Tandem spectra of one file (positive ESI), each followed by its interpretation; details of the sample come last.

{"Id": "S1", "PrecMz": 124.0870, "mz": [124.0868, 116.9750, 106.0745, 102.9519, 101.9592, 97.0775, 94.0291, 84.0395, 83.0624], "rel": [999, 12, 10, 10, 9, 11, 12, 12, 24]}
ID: Tentative composition C6H10N3+. RT 7.9 min.

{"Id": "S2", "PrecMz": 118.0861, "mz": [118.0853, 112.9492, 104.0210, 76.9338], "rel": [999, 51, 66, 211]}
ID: The ion is C5H12NO2+. RT 7.9 min.

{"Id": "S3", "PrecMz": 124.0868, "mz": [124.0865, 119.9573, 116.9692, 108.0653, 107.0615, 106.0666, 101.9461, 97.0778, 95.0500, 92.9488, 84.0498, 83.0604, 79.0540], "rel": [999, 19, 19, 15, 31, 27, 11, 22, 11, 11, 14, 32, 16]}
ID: The ion is C6H10N3+. RT 8.2 min.

{"Id": "S4", "PrecMz": 197.1298, "mz": [197.1294, 181.1652, 154.0850, 152.0450, 142.0854, 139.1390, 120.0870, 112.0768, 101.0703, 100.0762, 98.0603, 95.0602], "rel": [999, 93, 59, 76, 55, 76, 48, 86, 66, 104, 107, 118], "assignment": ["C10H17N2O2+ precursor", "", "C8H12NO2+ (loss of C2H5N)", "", "C7H12NO2+ (loss of C3H5N)", "", "", "", "C4H9N2O+ (loss of C6H8O)", "C5H10NO+ (loss of C5H7NO)", "C5H8NO+ (loss of C5H9NO)", "C5H7N2+"]}
ID: Tentative composition C10H17N2O2+. A better scan would help confirm this. (p = 0.56). RT 8.3 min.

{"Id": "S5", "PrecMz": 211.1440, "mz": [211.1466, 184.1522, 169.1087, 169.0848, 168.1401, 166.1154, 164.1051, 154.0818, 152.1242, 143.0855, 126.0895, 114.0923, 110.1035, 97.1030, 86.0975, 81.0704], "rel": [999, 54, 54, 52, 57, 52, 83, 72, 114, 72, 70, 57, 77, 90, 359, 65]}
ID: Small ions: 81.0704 C6H9+. RT 8.3 min.

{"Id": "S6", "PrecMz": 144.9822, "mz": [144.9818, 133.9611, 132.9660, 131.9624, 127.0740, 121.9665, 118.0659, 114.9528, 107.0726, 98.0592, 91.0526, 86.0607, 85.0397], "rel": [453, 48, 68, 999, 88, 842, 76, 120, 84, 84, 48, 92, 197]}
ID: Tentative composition C2H7ClO3P+. A better scan would help confirm this. Some main peaks are unassigned, so the spectrum may be mixed. RT 8.5 min.

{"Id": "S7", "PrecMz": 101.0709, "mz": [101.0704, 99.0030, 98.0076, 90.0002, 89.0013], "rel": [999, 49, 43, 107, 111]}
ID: Tentative composition C4H9N2O+. A better scan would help confirm this. RT 8.7 min.

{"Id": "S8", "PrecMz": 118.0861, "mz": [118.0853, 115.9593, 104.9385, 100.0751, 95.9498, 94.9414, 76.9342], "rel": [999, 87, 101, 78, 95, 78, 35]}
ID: The ion is C5H12NO2+. RT 8.7 min.

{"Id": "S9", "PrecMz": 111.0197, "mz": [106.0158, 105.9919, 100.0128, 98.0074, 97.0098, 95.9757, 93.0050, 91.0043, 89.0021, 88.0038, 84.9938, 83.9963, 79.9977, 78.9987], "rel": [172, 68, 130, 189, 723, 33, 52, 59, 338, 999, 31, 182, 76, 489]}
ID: Tentative composition C2H8O3P+. A better scan would help confirm this. Some main peaks are unassigned, so the spectrum may be mixed. RT 8.8 min.

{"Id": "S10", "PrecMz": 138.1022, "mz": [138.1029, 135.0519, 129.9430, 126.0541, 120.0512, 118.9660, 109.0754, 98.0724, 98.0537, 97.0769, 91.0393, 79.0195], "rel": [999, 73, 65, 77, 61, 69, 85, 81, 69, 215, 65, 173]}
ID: Tentative composition C7H12N3+. RT 8.8 min.

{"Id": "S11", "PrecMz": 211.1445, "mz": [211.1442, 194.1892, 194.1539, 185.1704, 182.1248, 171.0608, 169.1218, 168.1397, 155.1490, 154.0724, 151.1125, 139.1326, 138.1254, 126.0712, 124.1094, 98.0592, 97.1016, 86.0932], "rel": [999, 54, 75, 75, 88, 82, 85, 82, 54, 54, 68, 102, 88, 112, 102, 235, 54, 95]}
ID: Ion C11H19N2O2+, likely [M+H]+ of C11H18N2O2; structure open. RT 8.9 min.

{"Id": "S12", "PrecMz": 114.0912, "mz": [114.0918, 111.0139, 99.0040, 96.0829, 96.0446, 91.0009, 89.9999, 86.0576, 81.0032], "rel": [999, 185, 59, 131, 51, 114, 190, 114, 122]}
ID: The ion is C6H12NO+. RT 8.9 min.

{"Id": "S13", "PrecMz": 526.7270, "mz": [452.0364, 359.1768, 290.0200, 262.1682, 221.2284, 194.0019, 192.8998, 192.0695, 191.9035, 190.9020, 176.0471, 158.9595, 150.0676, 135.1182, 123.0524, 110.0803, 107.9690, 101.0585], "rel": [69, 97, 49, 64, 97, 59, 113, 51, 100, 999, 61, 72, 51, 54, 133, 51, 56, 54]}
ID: Likely inorganic or metal-containing ion. A better scan would help confirm this. (p = 0.74). RT 9.0 min.

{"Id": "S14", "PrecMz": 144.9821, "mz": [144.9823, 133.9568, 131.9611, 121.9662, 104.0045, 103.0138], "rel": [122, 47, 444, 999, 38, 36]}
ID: Likely inorganic or metal-containing ion. (p = 0.80). RT 9.1 min.

{"Id": "S15", "PrecMz": 537.5349, "mz": [537.5312, 535.4025, 519.2310, 483.8950, 471.8016, 449.0443, 371.0975, 300.3106, 299.3049, 283.2863, 282.2798, 281.2946, 281.0545, 210.9850, 175.1215, 173.0231, 137.1123, 85.0662], "rel": [232, 64, 62, 60, 71, 60, 57, 131, 521, 83, 999, 356, 73, 60, 60, 80, 60, 67], "assignment": ["C34H69N2O2+ precursor", "", "", "", "", "", "", "", "C18H39N2O+", "", "C18H36NO+", "C18H37N2+", "", "", "", "", "", ""]}
ID: Ion C34H69N2O2+, likely [M+H]+ of C34H68N2O2; structure open. (p = 0.77). RT 9.1 min.
Candidates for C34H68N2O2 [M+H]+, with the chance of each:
  N-[2-(hexadecanoylamino)ethyl]hexadecanamide, CCCCCCCCCCCCCCCC(=O)NCCNC(=O)CCCCCCCCCCCCCCC, p=20%
  2-hexyl-N-[2-(2-hexyldecanoylamino)ethyl]decanamide, CCCCCCCCC(CCCCCC)C(=O)NCCNC(=O)C(CCCCCC)CCCCCCCC, p=6%
  not listed, p=74%

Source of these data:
Species named by the depositors: Homo sapiens
Instrument: maXis
Extract: SPE, 100% methanol elution
Setting: aerobic
Medium: reinforced clostridial medium
Method: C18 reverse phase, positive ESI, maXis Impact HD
Material: culture supernatant
Project: HMP cultures full set
